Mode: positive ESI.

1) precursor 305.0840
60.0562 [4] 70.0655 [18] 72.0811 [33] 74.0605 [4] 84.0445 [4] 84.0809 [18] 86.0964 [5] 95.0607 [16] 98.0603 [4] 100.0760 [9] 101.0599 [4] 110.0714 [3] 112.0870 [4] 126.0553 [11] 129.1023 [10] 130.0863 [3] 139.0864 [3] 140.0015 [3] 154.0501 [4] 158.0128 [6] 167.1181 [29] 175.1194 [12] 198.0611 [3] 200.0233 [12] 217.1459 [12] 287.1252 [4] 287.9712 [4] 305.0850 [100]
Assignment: Small ions: 154.0501 C7H8NO3+, 139.0864 C7H11N2O+, 130.0863 C6H12NO2+, 126.0553 C6H8NO2+, 112.0870 C5H10N3+, 110.0714 C5H8N3+, 101.0599 C5H9O2+, 100.0760 C5H10NO+, 98.0603 C5H8NO+, 95.0607 C5H7N2+, 86.0964 C5H12N+, 84.0809 C5H10N+, 84.0445 C4H6NO+, 74.0605 C3H8NO+, 72.0811 C4H10N+, 70.0655 C4H8N+. It comes off at 0.3 min.

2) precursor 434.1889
58.0655 [3] [C3H8N+] 70.0655 [10] [C4H8N+] 72.0811 [24] [C4H10N+] 84.0809 [5] [C5H10N+] 107.9937 [3] [C2H6NS2+] 110.0965 [3] [C7H12N+] 112.0394 [6] [C5H6NO2+] 112.1121 [7] [C7H14N+] 127.0866 [21] [C6H11N2O+] 129.1387 [3] [C7H17N2+] 151.0868 [5] [C8H11N2O+] 159.0588 [5] [C6H11N2OS+] 169.0973 [49] [C8H13N2O2+] 183.1131 [5] [C9H15N2O2+] 198.1601 [3] [C10H20N3O+] 201.0693 [29] 235.0565 [6] [C8H15N2O2S2+] 240.1705 [6] [C12H22N3O2+] 257.1976 [5] [C12H25N4O2+] 266.0999 [3] [C9H20N3O2S2+] 272.1428 [4] [C12H22N3O2S+] 304.1155 [4] [C12H22N3O2S2+] 306.1302 [7] [C12H24N3O2S2+] 323.1571 [13] [C12H27N4O2S2+] 374.1688 [4] [C15H28N5O2S2+ (loss of C2H4O2)] 392.1808 [3] 416.1781 [7] [C17H30N5O3S2+ (loss of H2O)] 434.1891 [100] [precursor]
Assignment: Likely formula C17H31N5O4S2 ([M+H]+, ion C17H32N5O4S2+). Likely class: Carboxylic acids and derivatives. It comes off at 0.4 min.

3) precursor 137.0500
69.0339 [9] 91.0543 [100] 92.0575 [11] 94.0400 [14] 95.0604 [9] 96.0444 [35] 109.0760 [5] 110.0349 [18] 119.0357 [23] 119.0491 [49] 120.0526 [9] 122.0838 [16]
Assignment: No annotation. It comes off at 0.3 min.

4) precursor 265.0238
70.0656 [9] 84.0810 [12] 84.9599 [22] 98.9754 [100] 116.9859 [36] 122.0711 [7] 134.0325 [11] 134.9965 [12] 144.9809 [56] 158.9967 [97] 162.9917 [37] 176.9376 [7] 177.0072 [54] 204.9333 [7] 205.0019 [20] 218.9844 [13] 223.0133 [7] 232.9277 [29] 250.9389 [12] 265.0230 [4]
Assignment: Reads as calcium adduct ion (CaC8H12NO5Na+). It comes off at 0.3 min.

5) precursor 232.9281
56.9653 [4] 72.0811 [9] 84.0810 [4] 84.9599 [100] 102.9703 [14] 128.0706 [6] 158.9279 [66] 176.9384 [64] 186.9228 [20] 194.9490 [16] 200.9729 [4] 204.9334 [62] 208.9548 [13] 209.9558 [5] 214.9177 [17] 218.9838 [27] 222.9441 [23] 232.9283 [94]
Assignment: Likely inorganic or metal-containing ion. It comes off at 0.3 min.

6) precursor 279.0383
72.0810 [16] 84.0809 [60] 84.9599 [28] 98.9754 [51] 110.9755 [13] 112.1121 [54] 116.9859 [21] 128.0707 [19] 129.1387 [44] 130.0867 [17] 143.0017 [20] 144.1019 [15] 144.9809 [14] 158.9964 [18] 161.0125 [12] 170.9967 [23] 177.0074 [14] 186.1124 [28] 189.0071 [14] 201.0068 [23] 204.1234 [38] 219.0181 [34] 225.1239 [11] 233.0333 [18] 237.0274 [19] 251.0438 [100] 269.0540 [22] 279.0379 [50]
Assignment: Reads as calcium adduct ion (CaC8H15O8+). It comes off at 0.3 min.

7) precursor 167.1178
84.9598 [12] 96.0444 [2] [C5H6NO+ (loss of C4H9N)] 102.9703 [2] 123.0917 [36] [C7H11N2+ (loss of C2H4O)] 126.0551 [1] 138.0549 [4] 167.1180 [100] [precursor]
Assignment: The ion is C9H15N2O+. This scan alone may not settle the call. It comes off at 0.3 min.

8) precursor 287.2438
84.9599 [5] 100.0757 [100] [C5H10NO+] 171.1493 [89] [C9H19N2O+] 172.1526 [5] 175.1189 [4] [C6H15N4O2+] 232.9281 [10] 250.9391 [4] 269.2339 [4] [C14H29N4O+ (loss of H2O)] 287.2440 [20] [precursor]
Assignment: Likely N1,N12-Diacetylspermine, CC(=O)NCCCNCCCCNCCCNC(C)=O (C14H30N4O2, [M+H]+). Likely class: Carboximidic acids and derivatives. It comes off at 0.3 min.
Structure candidates for C14H30N4O2 [M+H]+, most likely first: N1,N12-Diacetylspermine, CC(=O)NCCCNCCCCNCCCNC(C)=O (0.72); something else (0.28)

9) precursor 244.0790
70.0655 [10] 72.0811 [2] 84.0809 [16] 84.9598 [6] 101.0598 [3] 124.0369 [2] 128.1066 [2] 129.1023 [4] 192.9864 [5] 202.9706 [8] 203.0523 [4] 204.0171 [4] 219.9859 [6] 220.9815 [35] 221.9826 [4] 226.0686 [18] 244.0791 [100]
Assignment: Likely formula C8H15NO6 ([M+Na]+, ion C8H15NNaO6+). It comes off at 0.3 min.

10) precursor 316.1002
60.0449 [2] [C2H6NO+] 70.0655 [27] [C4H8N+] 72.0811 [7] [C4H10N+] 84.0810 [15] [C5H10N+] 86.0965 [10] [C5H12N+] 112.0868 [7] 113.0208 [3] [C3H6NaO3+] 121.0282 [2] [C7H5O2+] 129.1024 [12] 130.0859 [3] [C6H12NO2+] 133.0608 [3] 138.0549 [2] [C7H8NO2+] 143.1180 [2] 147.1125 [3] 151.0388 [2] [C8H7O3+] 157.1342 [2] 159.0278 [2] 168.0644 [2] 178.0502 [2] [C9H8NO3+] 179.0336 [5] [C9H7O4+] 187.1085 [2] 196.0602 [2] [C9H10NO4+] 197.0437 [2] [C9H9O5+] 208.0580 [2] [C8H11NNaO4+] 226.0689 [35] [C8H13NNaO5+ (loss of C3H6O3)] 244.0794 [22] [C8H15NNaO6+ (loss of C3H4O2)] 298.0876 [2] 316.1003 [100] [precursor]
Assignment: Likely N-Acetylmuramic Acid, CC(=O)NC1C(O)OC(CO)C(O)C1OC(C)C(=O)O (C11H19NO8, [M+Na]+). Likely class: Organooxygen compounds. It comes off at 0.4 min.
Structure candidates for C11H19NO8 [M+Na]+, most likely first: N-Acetylmuramic Acid, CC(=O)NC1C(O)OC(CO)C(O)C1OC(C)C(=O)O (0.86); something else (0.14)

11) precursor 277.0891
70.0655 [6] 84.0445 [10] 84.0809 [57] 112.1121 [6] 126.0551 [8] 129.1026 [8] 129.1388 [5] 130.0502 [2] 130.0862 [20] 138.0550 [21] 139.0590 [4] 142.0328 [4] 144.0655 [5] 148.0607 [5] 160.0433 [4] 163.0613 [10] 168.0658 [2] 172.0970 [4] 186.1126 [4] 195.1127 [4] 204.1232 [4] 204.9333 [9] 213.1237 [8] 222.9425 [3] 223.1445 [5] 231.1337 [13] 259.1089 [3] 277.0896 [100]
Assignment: Small ions: 172.0970 C8H14NO3+, 148.0607 C5H10NO4+, 144.0655 C6H10NO3+, 138.0550 C7H8NO2+, 130.0862 C6H12NO2+, 129.1026 C6H13N2O+, 126.0551 C6H8NO2+, 84.0809 C5H10N+, 84.0445 C4H6NO+, 70.0655 C4H8N+. It comes off at 0.3 min.

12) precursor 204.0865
56.9652 [5] 60.0449 [14] [C2H6NO+] 70.0654 [7] [C4H8N+] 72.0812 [9] [C4H10N+] 84.0446 [69] [C4H6NO+] 84.0809 [27] [C5H10N+] 84.9598 [14] 96.0444 [12] [C5H6NO+] 98.0601 [15] [C5H8NO+] 98.9754 [5] 116.0707 [9] [C5H10NO2+ (loss of C3H4O3)] 116.9858 [5] 126.0550 [100] [C6H8NO2+ (loss of C2H6O3)] 127.0583 [6] 129.1023 [13] 130.0864 [9] [C6H12NO2+ (loss of C2H2O3)] 138.0550 [58] [C7H8NO2+ (loss of CH6O3)] 140.0019 [12] 140.1069 [5] 144.0655 [36] [C6H10NO3+ (loss of C2H4O2)] 144.1019 [8] 158.0128 [15] 168.0658 [9] [C8H10NO3+ (loss of 2 H2O)] 186.0074 [11] 186.0636 [17] 186.1116 [10] 187.0032 [6] 204.0887 [5] [precursor]
Assignment: [M+H-H2O]+ of C8H15NO6; probably N-acetylglucosamine, CC(=O)NC1C(O)OC(CO)C(O)C1O or a near isomer. Likely class: Organooxygen compounds. It comes off at 0.3 min.
Structure candidates for C8H15NO6 [M+H-H2O]+, most likely first: N-acetylglucosamine, CC(=O)NC1C(O)OC(CO)C(O)C1O (0.43); N-Acetyl-D-Mannosamine, CC(=O)NC(C=O)C(O)C(O)C(O)CO (0.05); something else (0.52)

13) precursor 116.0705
56.9653 [17] 70.0654 [100] [C4H8N+ pyrrolinium (proline/pyrrolidine immonium)] 84.9598 [34] 102.0219 [4] 102.9702 [6] 116.0706 [25] [precursor]
Assignment: Likely Proline, O=C(O)C1CCCN1 (C5H9NO2, [M+H]+). Likely class: Carboxylic acids and derivatives. This scan alone may not settle the call. It comes off at 0.3 min.
Structure candidates for C5H9NO2 [M+H]+, most likely first: Proline, O=C(O)C1CCCN1 (0.87); something else (0.13)

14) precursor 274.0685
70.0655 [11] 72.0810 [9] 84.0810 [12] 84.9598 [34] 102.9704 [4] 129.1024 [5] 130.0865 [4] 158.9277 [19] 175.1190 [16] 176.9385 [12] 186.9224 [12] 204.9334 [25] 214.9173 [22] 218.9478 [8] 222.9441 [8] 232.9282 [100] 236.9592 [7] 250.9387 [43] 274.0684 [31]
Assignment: Small ions: 84.0810 C5H10N+, 72.0810 C4H10N+, 70.0655 C4H8N+. It comes off at 0.3 min.

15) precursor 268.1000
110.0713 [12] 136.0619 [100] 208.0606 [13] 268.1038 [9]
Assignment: Small ions: 110.0713 C5H8N3+. It comes off at 0.3 min.

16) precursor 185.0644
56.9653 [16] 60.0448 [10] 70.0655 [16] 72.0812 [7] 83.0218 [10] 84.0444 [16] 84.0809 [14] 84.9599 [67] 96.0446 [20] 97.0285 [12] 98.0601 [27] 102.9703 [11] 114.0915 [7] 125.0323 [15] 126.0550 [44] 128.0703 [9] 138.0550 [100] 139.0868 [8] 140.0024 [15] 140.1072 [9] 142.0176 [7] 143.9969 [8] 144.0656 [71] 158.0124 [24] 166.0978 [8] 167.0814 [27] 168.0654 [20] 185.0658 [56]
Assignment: Small ions: 114.0915 C6H12NO+, 97.0285 C5H5O2+, 60.0448 C2H6NO+. It comes off at 0.3 min.

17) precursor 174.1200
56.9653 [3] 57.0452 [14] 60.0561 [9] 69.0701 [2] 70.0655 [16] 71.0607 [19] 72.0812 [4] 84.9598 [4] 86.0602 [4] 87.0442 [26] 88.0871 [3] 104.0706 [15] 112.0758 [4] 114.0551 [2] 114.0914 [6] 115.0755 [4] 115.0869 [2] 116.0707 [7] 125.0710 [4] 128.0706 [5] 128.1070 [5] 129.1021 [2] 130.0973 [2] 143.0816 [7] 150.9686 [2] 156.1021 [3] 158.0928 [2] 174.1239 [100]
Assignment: Unknown. It comes off at 0.4 min.

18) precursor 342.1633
84.0809 [5] [C5H10N+] 209.0895 [15] [C8H14N2NaO3+] 227.1006 [26] [C8H16N2NaO4+] 262.1168 [5] 280.1276 [29] [C11H19N3NaO4+ (loss of C2H6O2)] 298.1372 [100] [C11H21N3NaO5+ (loss of C2H4O)] 298.1711 [4] 342.1643 [100] [precursor]
Assignment: Ion formula probably C13H25N3NaO6+. It comes off at 0.3 min.

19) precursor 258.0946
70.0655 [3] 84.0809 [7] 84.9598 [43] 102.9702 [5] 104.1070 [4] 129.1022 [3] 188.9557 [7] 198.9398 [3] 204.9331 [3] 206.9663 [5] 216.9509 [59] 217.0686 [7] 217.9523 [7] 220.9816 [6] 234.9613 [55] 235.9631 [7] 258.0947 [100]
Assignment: Ion formula probably C9H17NNaO6+. This ion alone may not settle the call. Much of the strong signal is not assigned to this ion. It comes off at 0.3 min.

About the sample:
Organism: Rattus norvegicus
Mass spectrometer: Q Exactive
Preparation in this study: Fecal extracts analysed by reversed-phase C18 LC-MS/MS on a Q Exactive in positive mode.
Treatment: control diet
Setting: normal light-dark cycle
Material: feces
Project: ONR Primary - Rat - fecal
